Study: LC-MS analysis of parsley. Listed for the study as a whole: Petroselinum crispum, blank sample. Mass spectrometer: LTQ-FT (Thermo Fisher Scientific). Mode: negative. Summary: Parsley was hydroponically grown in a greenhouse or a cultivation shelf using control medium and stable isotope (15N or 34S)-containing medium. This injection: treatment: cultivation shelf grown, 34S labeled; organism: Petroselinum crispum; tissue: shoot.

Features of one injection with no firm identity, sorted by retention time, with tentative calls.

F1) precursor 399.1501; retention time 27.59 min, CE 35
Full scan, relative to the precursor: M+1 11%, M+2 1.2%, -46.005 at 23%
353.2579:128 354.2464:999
Tentative composition C15H27O12-. A better scan would help confirm this. Much of the strong signal is not assigned to this ion.

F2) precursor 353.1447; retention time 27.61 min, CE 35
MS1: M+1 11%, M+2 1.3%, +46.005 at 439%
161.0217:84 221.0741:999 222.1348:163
Tentative composition C14H25O10-. A better scan would help confirm this. Much of the strong signal is not assigned to this ion.

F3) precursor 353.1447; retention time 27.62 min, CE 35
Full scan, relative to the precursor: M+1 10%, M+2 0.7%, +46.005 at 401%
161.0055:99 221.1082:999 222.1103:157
Tentative composition C14H25O10-. Much of the strong signal is not assigned to this ion.

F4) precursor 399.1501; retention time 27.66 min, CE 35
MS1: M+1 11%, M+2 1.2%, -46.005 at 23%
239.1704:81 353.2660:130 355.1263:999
Tentative composition C15H27O12-. Another ion of the same compound would help confirm this. Confidence 0.66.
Peak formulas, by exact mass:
  m/z 355.1263 C13H23O11- (C2H4O lost)

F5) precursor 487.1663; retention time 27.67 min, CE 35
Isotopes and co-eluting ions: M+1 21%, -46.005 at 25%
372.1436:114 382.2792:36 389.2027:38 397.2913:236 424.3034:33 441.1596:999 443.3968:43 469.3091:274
Tentative composition C18H31O15-. Confidence 0.75.
Peak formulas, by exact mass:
  m/z 372.1436 C17H24O9-•
  m/z 441.1596 C17H29O13- (CH2O2 lost)

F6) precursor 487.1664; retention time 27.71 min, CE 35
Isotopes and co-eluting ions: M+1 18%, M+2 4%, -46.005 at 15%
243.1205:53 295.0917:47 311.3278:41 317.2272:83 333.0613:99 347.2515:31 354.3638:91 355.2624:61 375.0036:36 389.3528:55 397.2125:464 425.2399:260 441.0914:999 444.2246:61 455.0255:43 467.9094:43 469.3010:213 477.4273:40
Tentative composition C18H31O15-. Much of the strong signal is not assigned to this ion.

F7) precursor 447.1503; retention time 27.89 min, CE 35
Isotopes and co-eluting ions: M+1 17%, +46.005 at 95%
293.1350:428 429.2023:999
Tentative composition C19H27O12-. Another ion of the same compound would help confirm this. Much of the strong signal is not assigned to this ion.

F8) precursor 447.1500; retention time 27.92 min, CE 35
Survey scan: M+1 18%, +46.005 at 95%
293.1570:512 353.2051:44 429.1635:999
Tentative composition C19H27O12-. Another ion of the same compound would help confirm this. Much of the strong signal is not assigned to this ion.

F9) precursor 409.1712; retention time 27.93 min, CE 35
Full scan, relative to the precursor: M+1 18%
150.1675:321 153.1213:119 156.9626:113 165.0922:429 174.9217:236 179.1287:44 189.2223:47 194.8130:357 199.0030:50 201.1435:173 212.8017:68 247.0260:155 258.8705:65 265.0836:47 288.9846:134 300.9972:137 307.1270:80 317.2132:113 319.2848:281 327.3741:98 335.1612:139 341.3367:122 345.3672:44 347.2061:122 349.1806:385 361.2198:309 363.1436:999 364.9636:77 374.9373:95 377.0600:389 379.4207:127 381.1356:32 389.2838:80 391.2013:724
Tentative composition C17H29O11-. Much of the strong signal is not assigned to this ion.

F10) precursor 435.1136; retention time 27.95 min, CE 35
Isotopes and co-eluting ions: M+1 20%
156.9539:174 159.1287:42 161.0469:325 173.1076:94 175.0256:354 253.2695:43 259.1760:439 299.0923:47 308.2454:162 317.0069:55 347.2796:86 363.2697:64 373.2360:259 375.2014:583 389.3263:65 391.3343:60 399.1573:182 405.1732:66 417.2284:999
Tentative composition C17H23O13-. Much of the strong signal is not assigned to this ion.

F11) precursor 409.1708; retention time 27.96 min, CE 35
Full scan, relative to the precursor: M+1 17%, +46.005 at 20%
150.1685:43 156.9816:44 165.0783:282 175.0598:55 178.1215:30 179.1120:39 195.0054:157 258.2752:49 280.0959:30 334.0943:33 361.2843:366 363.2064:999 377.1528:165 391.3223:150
Composition C17H29O11-; not identified further. A better scan would help confirm this. Much of the strong signal is not assigned to this ion.

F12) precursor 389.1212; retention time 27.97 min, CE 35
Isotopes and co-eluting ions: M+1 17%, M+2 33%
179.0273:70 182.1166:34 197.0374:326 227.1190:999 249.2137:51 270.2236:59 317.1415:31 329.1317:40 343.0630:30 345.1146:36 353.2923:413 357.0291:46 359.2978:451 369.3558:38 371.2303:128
Tentative composition C14H26ClO10-. Another ion of the same compound would help confirm this.

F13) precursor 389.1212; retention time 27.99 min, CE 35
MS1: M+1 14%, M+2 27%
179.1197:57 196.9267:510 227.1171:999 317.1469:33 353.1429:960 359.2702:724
Tentative composition C14H26ClO10-. Another ion of the same compound would help confirm this. Much of the strong signal is not assigned to this ion.

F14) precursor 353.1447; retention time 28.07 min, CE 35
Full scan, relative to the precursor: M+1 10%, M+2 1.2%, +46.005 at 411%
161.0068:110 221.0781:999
Tentative composition C14H25O10-. Another ion of the same compound would help confirm this. Much of the strong signal is not assigned to this ion.

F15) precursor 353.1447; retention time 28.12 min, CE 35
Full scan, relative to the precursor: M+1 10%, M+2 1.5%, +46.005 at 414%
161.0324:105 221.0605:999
Tentative composition C14H25O10-. Another ion of the same compound would help confirm this. Much of the strong signal is not assigned to this ion.

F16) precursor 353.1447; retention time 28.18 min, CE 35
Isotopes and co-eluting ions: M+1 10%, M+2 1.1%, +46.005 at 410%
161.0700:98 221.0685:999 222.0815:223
Tentative composition C14H25O10-. Another ion of the same compound would help confirm this.
